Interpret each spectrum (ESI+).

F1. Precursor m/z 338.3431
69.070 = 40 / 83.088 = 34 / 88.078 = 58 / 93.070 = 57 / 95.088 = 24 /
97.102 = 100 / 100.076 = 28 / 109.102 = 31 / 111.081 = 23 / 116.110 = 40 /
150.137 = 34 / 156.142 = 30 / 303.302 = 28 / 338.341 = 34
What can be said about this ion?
Best ion formula, uncertain: C22H44NO+. Retention 9.8 min.
Possible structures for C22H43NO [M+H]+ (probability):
  11,12-dimethylicos-11-enamide, CCCCCCCCC(C)=C(C)CCCCCCCCCC(N)=O, p=0.13
  something else, p=0.87
Peak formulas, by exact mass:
  338.341 = C22H44NO+ precursor
  111.081 = C7H11O+
  109.102 = C8H13+
  100.076 = C5H10NO+
  97.102 = C7H13+
  93.070 = C7H9+
  69.070 = C5H9+

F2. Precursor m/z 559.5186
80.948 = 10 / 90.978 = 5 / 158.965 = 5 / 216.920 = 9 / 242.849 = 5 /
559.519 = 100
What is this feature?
Reads as inorganic or metal-containing ion. This scan alone may not settle the call. Retention 12.1 min.

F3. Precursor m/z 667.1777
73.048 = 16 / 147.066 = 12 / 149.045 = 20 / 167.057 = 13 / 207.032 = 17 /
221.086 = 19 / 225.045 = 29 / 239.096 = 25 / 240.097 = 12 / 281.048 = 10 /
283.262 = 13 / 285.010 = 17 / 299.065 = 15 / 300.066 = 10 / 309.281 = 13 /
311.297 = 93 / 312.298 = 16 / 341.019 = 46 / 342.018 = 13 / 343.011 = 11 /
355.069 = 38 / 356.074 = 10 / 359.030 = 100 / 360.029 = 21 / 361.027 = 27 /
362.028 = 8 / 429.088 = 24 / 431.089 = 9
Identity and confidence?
Reads as siloxane background ion. Retention 9.5 min.

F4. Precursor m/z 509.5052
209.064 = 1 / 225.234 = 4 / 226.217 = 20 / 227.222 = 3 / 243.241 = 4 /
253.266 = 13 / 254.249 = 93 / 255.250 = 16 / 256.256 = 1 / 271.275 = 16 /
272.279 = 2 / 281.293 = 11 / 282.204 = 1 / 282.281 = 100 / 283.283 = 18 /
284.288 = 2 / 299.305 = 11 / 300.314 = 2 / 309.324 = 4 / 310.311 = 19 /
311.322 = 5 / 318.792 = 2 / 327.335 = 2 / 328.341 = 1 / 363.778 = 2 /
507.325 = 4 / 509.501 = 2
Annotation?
Tentatively N-[2-(tetradecanoylamino)ethyl]hexadecanamide, CCCCCCCCCCCCCCCC(=O)NCCNC(=O)CCCCCCCCCCCCC or a related isomer (C32H64N2O2, [M+H]+). Likely class: Fatty Acyls. Retention 10.7 min.
Possible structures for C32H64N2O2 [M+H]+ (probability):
  N-[2-(tetradecanoylamino)ethyl]hexadecanamide, CCCCCCCCCCCCCCCC(=O)NCCNC(=O)CCCCCCCCCCCCC, p=0.50
  something else, p=0.50
Peak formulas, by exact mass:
  509.501 = C32H65N2O2+ precursor
  310.311 = C20H40NO+
  299.305 = C18H39N2O+
  282.281 = C18H36NO+
  271.275 = C16H35N2O+
  254.249 = C16H32NO+
  253.266 = C16H33N2+
  226.217 = C14H28NO+

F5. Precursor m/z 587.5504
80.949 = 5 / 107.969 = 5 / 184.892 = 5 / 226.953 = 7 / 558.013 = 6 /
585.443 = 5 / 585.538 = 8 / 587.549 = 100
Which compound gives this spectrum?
Reads as inorganic or metal-containing ion. This scan alone may not settle the call. Retention 11.7 min.

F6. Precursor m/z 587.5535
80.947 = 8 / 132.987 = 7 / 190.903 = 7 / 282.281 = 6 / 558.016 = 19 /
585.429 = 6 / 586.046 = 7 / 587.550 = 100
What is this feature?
Reads as inorganic or metal-containing ion. This scan alone may not settle the call. Retention 11.2 min.

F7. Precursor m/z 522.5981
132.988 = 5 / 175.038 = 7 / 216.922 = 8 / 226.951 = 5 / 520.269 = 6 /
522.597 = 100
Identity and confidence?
Ion formula C36H76N+; adduct and structure open. Retention 12.0 min.

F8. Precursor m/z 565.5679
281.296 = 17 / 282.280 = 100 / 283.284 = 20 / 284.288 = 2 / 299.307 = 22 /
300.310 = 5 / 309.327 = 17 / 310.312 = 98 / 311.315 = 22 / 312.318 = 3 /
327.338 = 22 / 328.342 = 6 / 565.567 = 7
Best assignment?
Likely N-[2-(hexadecanoylamino)ethyl]octadecanamide, CCCCCCCCCCCCCCCCCC(=O)NCCNC(=O)CCCCCCCCCCCCCCC or a close isomer (C36H72N2O2, [M+H]+). Likely class: Fatty Acyls. Retention 9.9 min.
Possible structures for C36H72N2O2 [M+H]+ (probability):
  N-[2-(hexadecanoylamino)ethyl]octadecanamide, CCCCCCCCCCCCCCCCCC(=O)NCCNC(=O)CCCCCCCCCCCCCCC, p=0.73
  something else, p=0.27
Peak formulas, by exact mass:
  565.567 = C36H73N2O2+ precursor
  327.338 = C20H43N2O+
  310.312 = C20H40NO+
  309.327 = C20H41N2+
  299.307 = C18H39N2O+
  282.280 = C18H36NO+
  281.296 = C18H37N2+

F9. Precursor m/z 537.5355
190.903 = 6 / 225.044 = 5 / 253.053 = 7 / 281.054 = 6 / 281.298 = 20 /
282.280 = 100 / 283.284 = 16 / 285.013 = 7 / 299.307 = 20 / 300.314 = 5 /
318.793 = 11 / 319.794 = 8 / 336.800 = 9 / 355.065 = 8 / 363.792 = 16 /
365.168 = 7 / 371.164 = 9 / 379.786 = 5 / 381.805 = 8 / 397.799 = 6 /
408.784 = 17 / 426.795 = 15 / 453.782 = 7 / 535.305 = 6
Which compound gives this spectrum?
Tentatively N-[2-(hexadecanoylamino)ethyl]hexadecanamide, CCCCCCCCCCCCCCCC(=O)NCCNC(=O)CCCCCCCCCCCCCCC or a related isomer (C34H68N2O2, [M+H]+). Likely class: Fatty Acyls. Retention 10.6 min.
Possible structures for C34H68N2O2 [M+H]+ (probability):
  N-[2-(hexadecanoylamino)ethyl]hexadecanamide, CCCCCCCCCCCCCCCC(=O)NCCNC(=O)CCCCCCCCCCCCCCC, p=0.63
  something else, p=0.37
Peak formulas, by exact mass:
  299.307 = C18H39N2O+
  282.280 = C18H36NO+
  281.298 = C18H37N2+

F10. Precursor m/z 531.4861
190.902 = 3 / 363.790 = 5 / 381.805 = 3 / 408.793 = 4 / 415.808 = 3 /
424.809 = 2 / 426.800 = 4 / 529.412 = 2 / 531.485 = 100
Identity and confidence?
Ion formula C32H64N2NaO2+; adduct and structure open. This ion alone may not settle the call. Retention 10.7 min.

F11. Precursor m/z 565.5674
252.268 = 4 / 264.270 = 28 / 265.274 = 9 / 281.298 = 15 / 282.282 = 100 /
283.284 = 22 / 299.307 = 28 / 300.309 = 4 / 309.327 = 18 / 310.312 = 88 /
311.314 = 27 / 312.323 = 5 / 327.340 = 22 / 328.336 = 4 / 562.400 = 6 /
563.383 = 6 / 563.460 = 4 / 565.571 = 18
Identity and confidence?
Likely N-[2-(hexadecanoylamino)ethyl]octadecanamide, CCCCCCCCCCCCCCCCCC(=O)NCCNC(=O)CCCCCCCCCCCCCCC or a close isomer (C36H72N2O2, [M+H]+). Retention 10.5 min.
Possible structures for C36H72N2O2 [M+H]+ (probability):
  N-[2-(hexadecanoylamino)ethyl]octadecanamide, CCCCCCCCCCCCCCCCCC(=O)NCCNC(=O)CCCCCCCCCCCCCCC, p=0.72
  something else, p=0.28
Peak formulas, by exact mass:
  565.571 = C36H73N2O2+ precursor
  327.340 = C20H43N2O+
  310.312 = C20H40NO+
  309.327 = C20H41N2+
  299.307 = C18H39N2O+
  282.282 = C18H36NO+
  281.298 = C18H37N2+
  264.270 = C18H34N+

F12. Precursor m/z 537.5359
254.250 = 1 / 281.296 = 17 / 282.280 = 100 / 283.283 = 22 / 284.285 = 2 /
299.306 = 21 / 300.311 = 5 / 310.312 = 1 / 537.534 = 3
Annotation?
Tentatively N-[2-(hexadecanoylamino)ethyl]hexadecanamide, CCCCCCCCCCCCCCCC(=O)NCCNC(=O)CCCCCCCCCCCCCCC or a related isomer (C34H68N2O2, [M+H]+). Likely class: Fatty Acyls. Retention 11.5 min.
Possible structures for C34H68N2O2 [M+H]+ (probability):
  N-[2-(hexadecanoylamino)ethyl]hexadecanamide, CCCCCCCCCCCCCCCC(=O)NCCNC(=O)CCCCCCCCCCCCCCC, p=0.68
  something else, p=0.32
Peak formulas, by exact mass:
  537.534 = C34H69N2O2+ precursor
  299.306 = C18H39N2O+
  282.280 = C18H36NO+
  281.296 = C18H37N2+

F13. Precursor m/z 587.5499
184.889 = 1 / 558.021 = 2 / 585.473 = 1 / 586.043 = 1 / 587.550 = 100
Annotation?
Ion formula C36H72N2NaO2+; adduct and structure open. This ion alone may not settle the call. Retention 9.9 min.

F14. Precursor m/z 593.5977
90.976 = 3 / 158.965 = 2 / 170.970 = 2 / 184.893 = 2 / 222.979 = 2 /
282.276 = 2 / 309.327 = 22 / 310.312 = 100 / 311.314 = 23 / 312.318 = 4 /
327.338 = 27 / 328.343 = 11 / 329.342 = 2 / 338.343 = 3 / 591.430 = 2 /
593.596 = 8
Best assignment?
Likely CCCCCCCCCCCCCCCCCC(=O)NCCNC(=O)CCCCCCCCCCCCCCCCC or a close isomer (C38H76N2O2, [M+H]+). Likely class: Fatty Acyls. Retention 12.1 min.
Possible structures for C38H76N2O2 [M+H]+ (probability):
  CCCCCCCCCCCCCCCCCC(=O)NCCNC(=O)CCCCCCCCCCCCCCCCC, p=0.75
  something else, p=0.25
Peak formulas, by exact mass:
  593.596 = C38H77N2O2+ precursor
  327.338 = C20H43N2O+
  310.312 = C20H40NO+
  309.327 = C20H41N2+

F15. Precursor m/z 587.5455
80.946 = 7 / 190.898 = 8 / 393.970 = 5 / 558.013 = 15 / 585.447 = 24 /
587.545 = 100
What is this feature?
Reads as inorganic or metal-containing ion. This scan alone may not settle the call. Retention 11.0 min.

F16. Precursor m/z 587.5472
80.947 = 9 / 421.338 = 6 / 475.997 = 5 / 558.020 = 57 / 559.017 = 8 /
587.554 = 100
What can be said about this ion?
Reads as inorganic or metal-containing ion. This scan alone may not settle the call. Retention 10.4 min.

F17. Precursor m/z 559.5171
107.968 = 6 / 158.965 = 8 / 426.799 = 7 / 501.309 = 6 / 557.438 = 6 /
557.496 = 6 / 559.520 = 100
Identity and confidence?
Reads as inorganic or metal-containing ion. This scan alone may not settle the call. Retention 11.4 min.

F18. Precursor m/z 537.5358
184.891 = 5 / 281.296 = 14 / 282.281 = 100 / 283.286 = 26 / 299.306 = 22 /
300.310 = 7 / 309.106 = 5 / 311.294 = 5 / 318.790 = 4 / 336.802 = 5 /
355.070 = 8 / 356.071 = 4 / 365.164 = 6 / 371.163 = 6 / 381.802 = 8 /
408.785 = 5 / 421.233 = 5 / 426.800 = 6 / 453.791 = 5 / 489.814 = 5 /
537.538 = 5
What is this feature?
Tentatively N-[2-(hexadecanoylamino)ethyl]hexadecanamide, CCCCCCCCCCCCCCCC(=O)NCCNC(=O)CCCCCCCCCCCCCCC or a related isomer (C34H68N2O2, [M+H]+). Likely class: Fatty Acyls. Retention 10.0 min.
Possible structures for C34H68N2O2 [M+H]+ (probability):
  N-[2-(hexadecanoylamino)ethyl]hexadecanamide, CCCCCCCCCCCCCCCC(=O)NCCNC(=O)CCCCCCCCCCCCCCC, p=0.64
  something else, p=0.36
Peak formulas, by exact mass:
  537.538 = C34H69N2O2+ precursor
  311.294 = C20H39O2+
  299.306 = C18H39N2O+
  282.281 = C18H36NO+
  281.296 = C18H37N2+

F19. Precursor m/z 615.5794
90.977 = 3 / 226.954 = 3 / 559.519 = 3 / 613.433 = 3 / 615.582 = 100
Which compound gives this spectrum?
Ion formula C38H76N2NaO2+; adduct and structure open. This ion alone may not settle the call. Retention 11.9 min.

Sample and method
Source: Acinonyx jubatus
Instrument: maXis
Material: feces
Health: healthy
Title: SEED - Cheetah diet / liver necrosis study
Tags: cheetah, liver, diet, food, fecal
Repository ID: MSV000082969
